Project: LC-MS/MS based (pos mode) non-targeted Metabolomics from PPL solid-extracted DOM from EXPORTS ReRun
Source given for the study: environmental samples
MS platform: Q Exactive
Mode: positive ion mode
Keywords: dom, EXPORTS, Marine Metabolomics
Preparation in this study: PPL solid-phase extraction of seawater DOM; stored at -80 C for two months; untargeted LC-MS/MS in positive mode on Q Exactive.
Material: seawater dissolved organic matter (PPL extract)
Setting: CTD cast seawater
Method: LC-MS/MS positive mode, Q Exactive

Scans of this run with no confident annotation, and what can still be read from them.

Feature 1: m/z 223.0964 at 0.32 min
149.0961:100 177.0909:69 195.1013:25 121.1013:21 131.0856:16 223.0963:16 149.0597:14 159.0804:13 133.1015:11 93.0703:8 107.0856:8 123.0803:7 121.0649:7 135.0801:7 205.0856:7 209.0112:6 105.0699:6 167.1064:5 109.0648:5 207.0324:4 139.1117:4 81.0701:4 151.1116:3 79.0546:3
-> Likely formula C12H14O4 ([M+H]+, ion C12H15O4+). (p = 0.85).
Peak formulas, by exact mass: m/z 223.0963 C12H15O4+ precursor; m/z 205.0856 C12H13O3+ (H2O lost); m/z 195.1013 C11H15O3+ (CO lost); m/z 177.0909 C11H13O2+ (CH2O2 lost); m/z 167.1064 C10H15O2+ (C2O2 lost); m/z 159.0804 C11H11O+ (CH2O2 + H2O lost); m/z 149.0961 C10H13O+ (C2H2O3 lost); m/z 149.0597 C9H9O2+ (C3H6O2 lost); m/z 135.0801 C9H11O+ (C3H4O3 lost); m/z 133.1015 C10H13+ (C2H2O4 lost); m/z 131.0856 C10H11+ (C2H4O4 lost); m/z 123.0803 C8H11O+ (C4H4O3 lost); m/z 121.1013 C9H13+ (C3H2O4 lost); m/z 121.0649 C8H9O+ (C4H6O3 lost); m/z 109.0648 C7H9O+ (C5H6O3 lost); m/z 107.0856 C8H11+ (C4H4O4 lost); m/z 105.0699 C8H9+ (C4H6O4 lost); m/z 93.0703 C7H9+ (C5H6O4 lost)

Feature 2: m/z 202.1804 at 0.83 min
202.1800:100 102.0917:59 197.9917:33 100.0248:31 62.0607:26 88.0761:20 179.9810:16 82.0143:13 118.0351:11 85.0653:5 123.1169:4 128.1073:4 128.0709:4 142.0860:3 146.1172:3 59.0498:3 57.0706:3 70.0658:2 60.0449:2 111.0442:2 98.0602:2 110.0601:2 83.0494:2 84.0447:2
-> Likely formula C11H23NO2 ([M+H]+, ion C11H24NO2+). (p = 0.85).
Peak formulas, by exact mass: m/z 202.1800 C11H24NO2+ precursor; m/z 146.1172 C7H16NO2+ (C4H8 lost); m/z 128.1073 C7H14NO+ (C4H10O lost); m/z 123.1169 C9H15+ (C2H9NO2 lost); m/z 102.0917 C5H12NO+ (C6H12O lost); m/z 88.0761 C4H10NO+ (C7H14O lost); m/z 85.0653 C5H9O+ (C6H15NO lost); m/z 62.0607 C2H8NO+ (C9H16O lost); m/z 59.0498 C3H7O+ (C8H17NO lost); m/z 57.0706 C4H9+ (C7H15NO2 lost)
Candidates for C11H23NO2 [M+H]+, with the chance of each: 4-Hydroxy-1-(2-hydroxyethyl)-2,2,6,6-tetramethylpiperidine, CC1(C)CC(O)CC(C)(C)N1CCO: 11%; something else: 89%

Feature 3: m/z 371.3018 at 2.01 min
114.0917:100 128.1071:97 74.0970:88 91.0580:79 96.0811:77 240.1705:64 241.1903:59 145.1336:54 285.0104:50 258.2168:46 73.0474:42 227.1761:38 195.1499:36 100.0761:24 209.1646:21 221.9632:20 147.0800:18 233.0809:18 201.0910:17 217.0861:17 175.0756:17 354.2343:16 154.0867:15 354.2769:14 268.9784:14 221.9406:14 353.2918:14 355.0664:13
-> Neutral losses: NH3 to 354.2769, H2O to 353.2918. Candidate ion formulas, none certain: C19H39N4O3+ (53% of fragment height). The first would be C19H38N4O3 as [M+H]+. If C19H39N4O3+: fragments: 354.2769 C19H36N3O3+, 353.2918 C19H37N4O2+, 240.1705 C12H22N3O2+, 227.1761 C12H23N2O2+, 209.1646 C12H21N2O+, 201.0910 C13H13O2+, 195.1499 C11H19N2O+, 175.0756 C11H11O2+, 154.0867 C8H12NO2+, 147.0800 C10H11O+, 145.1336 C7H17N2O+, 128.1071 C7H14NO+, 114.0917 C6H12NO+, 100.0761 C5H10NO+, 96.0811 C6H10N+, 74.0970 C4H12N+.

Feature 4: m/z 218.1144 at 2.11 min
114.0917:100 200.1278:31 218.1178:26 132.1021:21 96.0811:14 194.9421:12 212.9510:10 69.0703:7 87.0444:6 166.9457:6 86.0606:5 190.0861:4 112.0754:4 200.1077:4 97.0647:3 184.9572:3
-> Small ions: 132.1021 C6H14NO2+, 114.0917 C6H12NO+, 96.0811 C6H10N+, 87.0444 C4H7O2+, 69.0703 C5H9+.

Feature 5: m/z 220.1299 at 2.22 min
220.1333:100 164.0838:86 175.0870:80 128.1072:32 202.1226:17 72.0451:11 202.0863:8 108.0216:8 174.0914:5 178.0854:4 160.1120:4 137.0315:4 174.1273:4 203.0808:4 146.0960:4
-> Small ions: 128.1072 C7H14NO+, 72.0451 C3H6NO+.

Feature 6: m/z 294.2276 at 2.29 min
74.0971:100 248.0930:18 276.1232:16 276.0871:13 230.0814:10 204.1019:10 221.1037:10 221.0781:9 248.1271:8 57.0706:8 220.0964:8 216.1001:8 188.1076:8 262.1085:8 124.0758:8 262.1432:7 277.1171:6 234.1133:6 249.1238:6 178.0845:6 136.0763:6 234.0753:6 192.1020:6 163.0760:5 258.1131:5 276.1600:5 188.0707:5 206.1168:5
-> Best ion formula, uncertain: C14H32NO5+. This spectrum alone may not be enough to confirm it. (p = 0.82).
Peak formulas, by exact mass: m/z 57.0706 C4H9+

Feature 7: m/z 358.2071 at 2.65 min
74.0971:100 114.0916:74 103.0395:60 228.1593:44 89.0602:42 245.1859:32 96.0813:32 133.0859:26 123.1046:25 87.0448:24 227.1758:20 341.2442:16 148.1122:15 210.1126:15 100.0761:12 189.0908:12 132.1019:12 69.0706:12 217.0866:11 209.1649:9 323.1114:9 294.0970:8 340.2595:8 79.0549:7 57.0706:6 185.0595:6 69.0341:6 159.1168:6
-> Reads as magnesium adduct ion (MgC16H33N3O2Cl+). (p = 0.51)

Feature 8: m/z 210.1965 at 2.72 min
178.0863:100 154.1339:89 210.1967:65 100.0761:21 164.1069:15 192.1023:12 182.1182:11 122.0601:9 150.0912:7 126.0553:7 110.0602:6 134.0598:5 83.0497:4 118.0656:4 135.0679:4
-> Neutral losses: C4H8 to 154.1339. Small ions: 154.1339 C8H16N3+.

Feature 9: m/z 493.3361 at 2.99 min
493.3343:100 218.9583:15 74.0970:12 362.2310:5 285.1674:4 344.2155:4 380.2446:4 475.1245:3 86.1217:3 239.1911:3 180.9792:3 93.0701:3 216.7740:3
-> Small ions: 93.0701 C7H9+, 74.0970 C4H12N+.

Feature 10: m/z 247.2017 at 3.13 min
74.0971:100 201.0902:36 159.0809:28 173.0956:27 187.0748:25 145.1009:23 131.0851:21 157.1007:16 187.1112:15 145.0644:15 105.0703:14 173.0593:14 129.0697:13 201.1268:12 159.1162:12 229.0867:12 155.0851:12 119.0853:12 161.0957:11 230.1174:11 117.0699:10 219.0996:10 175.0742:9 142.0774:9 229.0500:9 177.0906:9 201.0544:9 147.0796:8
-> Best ion formula, uncertain: C12H27N2O3+. Another ion of the same compound would help confirm this.

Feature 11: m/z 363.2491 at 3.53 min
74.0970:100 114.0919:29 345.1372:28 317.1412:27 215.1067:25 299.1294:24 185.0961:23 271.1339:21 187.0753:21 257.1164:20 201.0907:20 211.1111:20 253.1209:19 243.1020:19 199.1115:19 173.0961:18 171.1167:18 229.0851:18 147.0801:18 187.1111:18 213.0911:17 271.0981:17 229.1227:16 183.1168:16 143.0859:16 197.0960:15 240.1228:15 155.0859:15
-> Best ion formula, uncertain: C17H35N2O6+. Another ion of the same compound would help confirm this.

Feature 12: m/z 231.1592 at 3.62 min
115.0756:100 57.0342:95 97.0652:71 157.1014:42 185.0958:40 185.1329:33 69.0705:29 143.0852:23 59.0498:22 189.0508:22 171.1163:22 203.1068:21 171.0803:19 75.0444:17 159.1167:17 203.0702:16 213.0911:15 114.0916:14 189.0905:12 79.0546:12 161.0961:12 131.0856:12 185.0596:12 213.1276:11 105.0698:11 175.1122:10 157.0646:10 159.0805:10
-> Best ion formula, uncertain: C12H23O4+. This spectrum alone may not be enough to confirm it. (p = 0.83).
Peak formulas, by exact mass: m/z 161.0961 C11H13O+ (CH10O3 lost); m/z 159.1167 C12H15+ (H8O4 lost); m/z 143.0852 C11H11+ (CH12O4 lost); m/z 131.0856 C10H11+ (C2H12O4 lost); m/z 115.0756 C6H11O2+ (C6H12O2 lost); m/z 105.0698 C8H9+ (C4H14O4 lost); m/z 97.0652 C6H9O+ (C6H14O3 lost); m/z 79.0546 C6H7+ (C6H16O4 lost); m/z 75.0444 C3H7O2+ (C9H16O2 lost); m/z 69.0705 C5H9+ (C7H14O4 lost); m/z 59.0498 C3H7O+ (C9H16O3 lost); m/z 57.0342 C3H5O+ (C9H18O3 lost)

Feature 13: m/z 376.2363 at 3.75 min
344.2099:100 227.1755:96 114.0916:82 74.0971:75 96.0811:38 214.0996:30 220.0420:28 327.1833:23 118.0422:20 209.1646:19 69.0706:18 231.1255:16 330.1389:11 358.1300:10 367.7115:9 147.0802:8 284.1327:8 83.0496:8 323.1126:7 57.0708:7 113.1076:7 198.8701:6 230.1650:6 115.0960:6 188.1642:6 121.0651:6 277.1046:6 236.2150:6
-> Neutral losses: CH4O to 344.2099. Small ions: 121.0651 C8H9O+, 114.0916 C6H12NO+, 113.1076 C6H13N2+, 96.0811 C6H10N+, 83.0496 C5H7O+, 74.0971 C4H12N+.

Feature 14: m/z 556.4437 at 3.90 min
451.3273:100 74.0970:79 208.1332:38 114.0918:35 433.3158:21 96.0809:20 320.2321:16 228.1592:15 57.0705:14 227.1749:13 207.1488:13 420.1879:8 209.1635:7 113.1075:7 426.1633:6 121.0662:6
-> Best ion formula, uncertain: C29H58N5O5+. Another ion of the same compound would help confirm this. (p = 0.59).
Peak formulas, by exact mass: m/z 228.1592 C12H22NO3+; m/z 208.1332 C12H18NO2+; m/z 114.0918 C6H12NO+; m/z 113.1075 C6H13N2+; m/z 96.0809 C6H10N+; m/z 74.0970 C4H12N+; m/z 57.0705 C4H9+

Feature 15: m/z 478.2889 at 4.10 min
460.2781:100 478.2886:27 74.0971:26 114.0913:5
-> Small ions: 74.0971 C4H12N+. Candidate ion formulas, none certain: C29H40N3OS+ (67% of fragment height); C23H41N3NaO6+ (67% of fragment height).

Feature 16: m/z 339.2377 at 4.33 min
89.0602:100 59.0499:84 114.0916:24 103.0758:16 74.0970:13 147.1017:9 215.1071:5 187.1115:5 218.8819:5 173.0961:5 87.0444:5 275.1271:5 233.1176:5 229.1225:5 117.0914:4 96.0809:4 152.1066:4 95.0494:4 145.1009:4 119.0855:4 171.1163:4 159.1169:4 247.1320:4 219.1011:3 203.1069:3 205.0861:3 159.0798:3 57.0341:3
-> Likely formula C16H34O7 ([M+H]+, ion C16H35O7+). (p = 0.82).
Peak formulas, by exact mass: m/z 173.0961 C12H13O+ (C4H22O6 lost); m/z 147.1017 C7H15O3+ (C9H20O4 lost); m/z 117.0914 C6H13O2+; m/z 103.0758 C5H11O2+; m/z 95.0494 C6H7O+; m/z 89.0602 C4H9O2+; m/z 87.0444 C4H7O2+; m/z 59.0499 C3H7O+

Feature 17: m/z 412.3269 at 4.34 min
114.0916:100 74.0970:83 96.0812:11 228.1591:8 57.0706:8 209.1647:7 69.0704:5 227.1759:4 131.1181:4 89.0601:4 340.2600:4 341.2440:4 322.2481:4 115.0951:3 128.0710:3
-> Small ions: 114.0916 C6H12NO+, 96.0812 C6H10N+, 74.0970 C4H12N+.

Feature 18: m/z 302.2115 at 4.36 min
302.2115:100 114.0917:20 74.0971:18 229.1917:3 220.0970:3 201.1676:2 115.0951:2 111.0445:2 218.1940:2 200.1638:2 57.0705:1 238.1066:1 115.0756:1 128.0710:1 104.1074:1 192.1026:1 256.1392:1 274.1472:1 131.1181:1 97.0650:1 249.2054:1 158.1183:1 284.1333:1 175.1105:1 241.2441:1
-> Best ion formula, uncertain: C19H28NO2+. (p = 0.68).
Peak formulas, by exact mass: m/z 302.2115 C19H28NO2+ precursor; m/z 192.1026 C11H14NO2+ (C8H14 lost); m/z 158.1183 C8H16NO2+ (C11H12 lost); m/z 128.0710 C6H10NO2+ (C13H18 lost); m/z 115.0756 C6H11O2+ (C13H17N lost); m/z 114.0917 C6H12NO+ (C13H16O lost); m/z 111.0445 C6H7O2+ (C13H21N lost); m/z 104.1074 C5H14NO+ (C14H14O lost); m/z 97.0650 C6H9O+; m/z 74.0971 C4H12N+; m/z 57.0705 C4H9+
Candidates for C19H27NO2 [M+H]+, with the chance of each: CC1C2Cc3ccc(O)cc3C1(C)CCN2CC1CCCO1: 17%; something else: 83%

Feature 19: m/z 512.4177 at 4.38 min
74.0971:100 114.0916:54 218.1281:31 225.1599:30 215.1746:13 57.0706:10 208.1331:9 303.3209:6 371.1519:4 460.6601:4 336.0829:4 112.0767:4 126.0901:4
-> Small ions: 114.0916 C6H12NO+, 74.0971 C4H12N+.
